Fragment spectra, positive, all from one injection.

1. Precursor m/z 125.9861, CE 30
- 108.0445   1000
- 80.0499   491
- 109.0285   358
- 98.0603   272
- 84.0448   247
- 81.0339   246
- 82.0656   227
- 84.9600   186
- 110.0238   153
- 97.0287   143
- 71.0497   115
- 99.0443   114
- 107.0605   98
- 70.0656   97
Formula: undetermined. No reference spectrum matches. The spectrum may be mixed. It comes off at 4.4 min.

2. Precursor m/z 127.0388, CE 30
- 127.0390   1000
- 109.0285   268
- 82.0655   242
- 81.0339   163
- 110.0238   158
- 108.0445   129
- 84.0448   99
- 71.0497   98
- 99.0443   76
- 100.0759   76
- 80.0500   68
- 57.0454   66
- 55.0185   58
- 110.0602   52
Mass differences fit H2O to 109.0285, CO to 99.0443, CH2O2 to 81.0339. Fragments with one fitting formula: 109.0285 C6H5O2+, 99.0443 C5H7O2+, 81.0339 C5H5O+, 71.0497 C4H7O+, 57.0454 C2H5N2+, 55.0185 C3H3O+. Formula: undetermined. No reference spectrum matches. It comes off at 4.5 min.

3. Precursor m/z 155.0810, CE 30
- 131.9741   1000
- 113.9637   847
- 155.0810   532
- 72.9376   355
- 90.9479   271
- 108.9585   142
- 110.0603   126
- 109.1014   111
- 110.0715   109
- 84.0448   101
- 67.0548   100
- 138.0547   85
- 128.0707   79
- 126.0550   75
Ion formula probably C7H11N2O2+. This ion alone may not settle the call. Some main peaks are unassigned, so the spectrum may be mixed. The spectrum may be mixed. It comes off at 4.4 min.

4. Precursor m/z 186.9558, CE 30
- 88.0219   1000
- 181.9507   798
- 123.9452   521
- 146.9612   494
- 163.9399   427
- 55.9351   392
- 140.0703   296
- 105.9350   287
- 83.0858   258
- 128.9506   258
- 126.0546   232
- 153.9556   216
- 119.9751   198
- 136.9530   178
Likely iron adduct ion: FeC4H5NO4+. The spectrum may be mixed. It comes off at 4.5 min.

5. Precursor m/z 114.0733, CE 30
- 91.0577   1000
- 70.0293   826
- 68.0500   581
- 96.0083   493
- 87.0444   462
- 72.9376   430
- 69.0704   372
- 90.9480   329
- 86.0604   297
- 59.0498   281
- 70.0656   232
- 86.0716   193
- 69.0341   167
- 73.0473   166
Formula: undetermined. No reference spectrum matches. The spectrum may be mixed. It comes off at 4.5 min.

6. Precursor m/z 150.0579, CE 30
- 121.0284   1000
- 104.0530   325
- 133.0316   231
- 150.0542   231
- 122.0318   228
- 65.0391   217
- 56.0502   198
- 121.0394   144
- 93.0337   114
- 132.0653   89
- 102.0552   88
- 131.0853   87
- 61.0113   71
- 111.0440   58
Mass differences fit CH2O2 to 104.0530. Fragments with one fitting formula: 102.0552 C4H8NO2+, 56.0502 C3H6N+. Formula: undetermined. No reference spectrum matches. The spectrum may be mixed. It comes off at 4.5 min.

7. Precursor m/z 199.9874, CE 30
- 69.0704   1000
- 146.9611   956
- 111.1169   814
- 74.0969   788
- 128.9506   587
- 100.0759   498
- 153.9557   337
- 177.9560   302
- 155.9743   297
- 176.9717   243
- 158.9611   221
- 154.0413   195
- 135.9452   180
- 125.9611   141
Likely iron adduct ion: FeC5H8N2O3+. It comes off at 4.5 min.

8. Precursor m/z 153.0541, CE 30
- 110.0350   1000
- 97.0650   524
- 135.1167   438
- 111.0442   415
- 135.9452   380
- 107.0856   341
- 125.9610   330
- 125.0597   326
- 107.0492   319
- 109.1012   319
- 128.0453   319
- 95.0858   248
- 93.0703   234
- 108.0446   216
Ion C8H9O3+, likely [M+H]+ of C8H8O3; structure open. The spectrum may be mixed. It comes off at 4.5 min.

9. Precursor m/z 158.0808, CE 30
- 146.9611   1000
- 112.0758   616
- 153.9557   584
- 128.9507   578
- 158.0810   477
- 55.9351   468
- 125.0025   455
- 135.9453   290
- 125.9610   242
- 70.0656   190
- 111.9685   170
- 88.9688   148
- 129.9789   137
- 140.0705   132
The ion is C7H12NO3+. A better scan would help confirm this. Some main peaks are unassigned, so the spectrum may be mixed. The spectrum may be mixed. It comes off at 4.5 min.

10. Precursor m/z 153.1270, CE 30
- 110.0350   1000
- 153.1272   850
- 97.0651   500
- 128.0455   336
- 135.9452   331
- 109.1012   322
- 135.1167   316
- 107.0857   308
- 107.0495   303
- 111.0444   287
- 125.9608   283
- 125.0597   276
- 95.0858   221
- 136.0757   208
The ion is C10H17O+. The spectrum may be mixed. It comes off at 4.5 min.

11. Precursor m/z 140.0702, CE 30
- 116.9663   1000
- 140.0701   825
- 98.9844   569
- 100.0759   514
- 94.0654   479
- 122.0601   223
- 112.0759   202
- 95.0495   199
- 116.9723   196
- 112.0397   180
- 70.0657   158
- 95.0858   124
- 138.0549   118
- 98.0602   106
The ion is C7H10NO2+. The spectrum may be mixed. It comes off at 4.5 min.
Assigned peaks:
70.0657: C4H8N+ (loss of C3H2O2)
94.0654: C6H8N+ (loss of CH2O2)
95.0495: C6H7O+ (loss of CH3NO)
98.0602: C5H8NO+ (loss of C2H2O)
112.0397: C5H6NO2+ (loss of C2H4)
112.0759: C6H10NO+ (loss of CO)
122.0601: C7H8NO+ (loss of H2O)
140.0701: C7H10NO2+ precursor

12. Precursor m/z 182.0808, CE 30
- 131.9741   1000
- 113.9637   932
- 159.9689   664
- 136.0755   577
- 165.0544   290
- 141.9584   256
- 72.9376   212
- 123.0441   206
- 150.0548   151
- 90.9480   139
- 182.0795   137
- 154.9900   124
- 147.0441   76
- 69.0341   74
The ion is C9H12NO3+. Possibly formed in the source. Some main peaks are unassigned, so the spectrum may be mixed. It comes off at 4.5 min.

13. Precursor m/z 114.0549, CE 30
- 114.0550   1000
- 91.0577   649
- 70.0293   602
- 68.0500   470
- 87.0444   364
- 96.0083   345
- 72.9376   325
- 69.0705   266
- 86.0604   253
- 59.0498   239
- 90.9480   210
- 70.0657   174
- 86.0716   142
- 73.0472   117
Ion C5H8NO2+, likely [M+H]+ of C5H7NO2; structure open. The spectrum may be mixed. It comes off at 4.4 min.
Assigned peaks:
59.0498: C3H7O+ (loss of C2HNO)
68.0500: C4H6N+ (loss of CH2O2)
70.0293: C3H4NO+ (loss of C2H4O)
70.0657: C4H8N+ (loss of CO2)
86.0604: C4H8NO+ (loss of CO)
87.0444: C4H7O2+ (loss of HCN)
114.0550: C5H8NO2+ precursor

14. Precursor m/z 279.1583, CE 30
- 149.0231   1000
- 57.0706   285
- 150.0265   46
[M+H]+ of C16H22O4; a weak lead is Dibutyl phthalate, CCCCOC(=O)c1ccccc1C(=O)OCCCC or something close to it. Class: Benzene and substituted derivatives. It comes off at 4.5 min.
Chance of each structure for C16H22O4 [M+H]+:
Dibutyl phthalate, CCCCOC(=O)c1ccccc1C(=O)OCCCC 55%
Diisobutyl phthalate, CC(C)COC(=O)c1ccccc1C(=O)OCC(C)C 11%
none of these 34%
Assigned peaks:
57.0706: C4H9+
149.0231: C8H5O3+

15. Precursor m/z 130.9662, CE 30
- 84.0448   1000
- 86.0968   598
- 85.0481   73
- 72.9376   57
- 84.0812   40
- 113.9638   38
Formula: undetermined. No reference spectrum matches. The spectrum may be mixed. It comes off at 4.5 min.

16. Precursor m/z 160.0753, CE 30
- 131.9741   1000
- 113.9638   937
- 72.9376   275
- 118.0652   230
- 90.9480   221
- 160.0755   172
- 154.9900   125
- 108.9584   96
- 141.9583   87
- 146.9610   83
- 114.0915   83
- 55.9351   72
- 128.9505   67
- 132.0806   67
Ion formula probably C10H10NO+. This spectrum alone may not be enough to confirm it. Some main peaks are unassigned, so the spectrum may be mixed. The spectrum may be mixed. It comes off at 4.5 min.

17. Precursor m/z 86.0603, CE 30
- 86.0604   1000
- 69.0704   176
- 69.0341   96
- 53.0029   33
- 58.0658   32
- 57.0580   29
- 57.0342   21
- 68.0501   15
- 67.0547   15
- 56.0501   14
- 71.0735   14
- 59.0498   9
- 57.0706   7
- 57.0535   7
Ion C4H8NO+, likely [M+H]+ of C4H7NO; structure open. The spectrum may be mixed. It comes off at 4.5 min.

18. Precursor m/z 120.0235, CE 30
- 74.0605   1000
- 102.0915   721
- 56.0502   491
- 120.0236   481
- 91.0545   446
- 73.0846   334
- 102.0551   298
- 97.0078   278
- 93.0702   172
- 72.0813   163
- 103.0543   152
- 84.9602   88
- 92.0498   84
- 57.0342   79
Fragments with one fitting formula: 57.0342 C3H5O+. Formula: undetermined. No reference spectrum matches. The spectrum may be mixed. It comes off at 4.4 min.

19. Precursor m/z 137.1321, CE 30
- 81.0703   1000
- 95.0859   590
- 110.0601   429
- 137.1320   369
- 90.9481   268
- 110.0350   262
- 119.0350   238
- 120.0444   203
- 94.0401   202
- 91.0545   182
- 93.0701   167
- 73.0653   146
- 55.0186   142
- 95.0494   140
The ion is C10H17+. The spectrum may be mixed. It comes off at 4.5 min.

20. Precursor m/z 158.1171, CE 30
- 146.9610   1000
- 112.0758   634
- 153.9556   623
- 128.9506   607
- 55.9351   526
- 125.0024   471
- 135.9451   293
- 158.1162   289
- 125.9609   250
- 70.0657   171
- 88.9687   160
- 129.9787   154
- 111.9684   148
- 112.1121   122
Ion formula probably C8H16NO2+. A better scan would help confirm this. Some main peaks are unassigned, so the spectrum may be mixed. The spectrum may be mixed. It comes off at 4.5 min.

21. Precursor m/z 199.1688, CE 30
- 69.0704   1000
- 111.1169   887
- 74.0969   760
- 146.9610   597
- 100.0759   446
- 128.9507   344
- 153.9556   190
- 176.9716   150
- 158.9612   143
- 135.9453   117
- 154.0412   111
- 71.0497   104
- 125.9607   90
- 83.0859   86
The ion is C12H23O2+. Some main peaks are unassigned, so the spectrum may be mixed. The spectrum may be mixed. It comes off at 4.5 min.

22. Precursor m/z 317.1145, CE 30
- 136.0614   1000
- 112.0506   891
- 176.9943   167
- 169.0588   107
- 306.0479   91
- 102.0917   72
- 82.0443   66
The ion is C16H22KO4+. This ion alone may not settle the call. Some main peaks are unassigned, so the spectrum may be mixed. It comes off at 4.5 min.

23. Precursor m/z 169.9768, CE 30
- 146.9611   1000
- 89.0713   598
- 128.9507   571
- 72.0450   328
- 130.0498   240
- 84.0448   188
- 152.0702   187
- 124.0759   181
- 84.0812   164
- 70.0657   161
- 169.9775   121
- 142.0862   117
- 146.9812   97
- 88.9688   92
Likely iron adduct ion: FeC4H6N2O2+. It comes off at 4.5 min.

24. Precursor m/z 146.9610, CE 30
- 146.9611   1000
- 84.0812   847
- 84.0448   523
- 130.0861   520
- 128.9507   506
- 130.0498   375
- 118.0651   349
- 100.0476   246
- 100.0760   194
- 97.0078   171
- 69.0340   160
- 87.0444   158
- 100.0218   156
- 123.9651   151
Mass differences fit H2O to 128.9507. Formula: undetermined. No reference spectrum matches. The spectrum may be mixed. It comes off at 4.5 min.

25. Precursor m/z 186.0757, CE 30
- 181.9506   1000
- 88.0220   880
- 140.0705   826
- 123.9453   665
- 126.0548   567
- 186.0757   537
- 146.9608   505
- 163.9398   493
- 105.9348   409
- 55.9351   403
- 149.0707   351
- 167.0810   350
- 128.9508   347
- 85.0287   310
Ion formula probably C8H12NO4+. It comes off at 4.4 min.

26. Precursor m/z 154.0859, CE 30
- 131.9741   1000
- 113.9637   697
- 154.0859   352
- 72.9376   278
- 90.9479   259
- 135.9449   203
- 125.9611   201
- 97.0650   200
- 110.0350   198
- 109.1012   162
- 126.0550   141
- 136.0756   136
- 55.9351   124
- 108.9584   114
Ion formula probably C8H12NO2+. The spectrum may be mixed. It comes off at 4.5 min.

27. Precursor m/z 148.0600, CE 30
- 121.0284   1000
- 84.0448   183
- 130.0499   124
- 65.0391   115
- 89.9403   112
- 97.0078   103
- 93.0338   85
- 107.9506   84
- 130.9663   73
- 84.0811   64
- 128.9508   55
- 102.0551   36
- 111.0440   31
The ion is C5H10NO4+. Some main peaks are unassigned, so the spectrum may be mixed. The spectrum may be mixed. It comes off at 4.4 min.

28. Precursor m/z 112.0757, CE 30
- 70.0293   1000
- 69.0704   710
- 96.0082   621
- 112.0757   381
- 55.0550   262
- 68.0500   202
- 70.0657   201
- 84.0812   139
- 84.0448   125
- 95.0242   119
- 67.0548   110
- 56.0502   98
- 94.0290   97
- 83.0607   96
Ion C6H10NO+, likely [M+H]+ of C6H9NO; structure open. The spectrum may be mixed. It comes off at 4.4 min.
Assigned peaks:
55.0550: C4H7+ (loss of C2H3NO)
56.0502: C3H6N+ (loss of C3H4O)
67.0548: C5H7+ (loss of CH3NO)
68.0500: C4H6N+ (loss of C2H4O)
69.0704: C5H9+ (loss of HNCO)
70.0293: C3H4NO+ (loss of C3H6)
70.0657: C4H8N+ (loss of C2H2O)
84.0448: C4H6NO+ (loss of C2H4)
84.0812: C5H10N+ (loss of CO)
112.0757: C6H10NO+ precursor

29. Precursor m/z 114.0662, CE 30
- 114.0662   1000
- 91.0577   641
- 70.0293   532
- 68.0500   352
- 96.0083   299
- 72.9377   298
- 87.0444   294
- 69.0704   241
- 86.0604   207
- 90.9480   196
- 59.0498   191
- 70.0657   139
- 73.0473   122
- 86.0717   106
Ion formula probably C4H8N3O+. This spectrum alone may not be enough to confirm it. The spectrum may be mixed. It comes off at 4.4 min.

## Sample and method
Organism: Mus musculus
Mass spectrometer: Thermo Q Exactive Orbitrap
Time: day 21 after surgery
Treatment: unilateral ischemia-reperfusion (UIR)
Strain: C57BL/6
Material: kidney
Method: positive mode
Sample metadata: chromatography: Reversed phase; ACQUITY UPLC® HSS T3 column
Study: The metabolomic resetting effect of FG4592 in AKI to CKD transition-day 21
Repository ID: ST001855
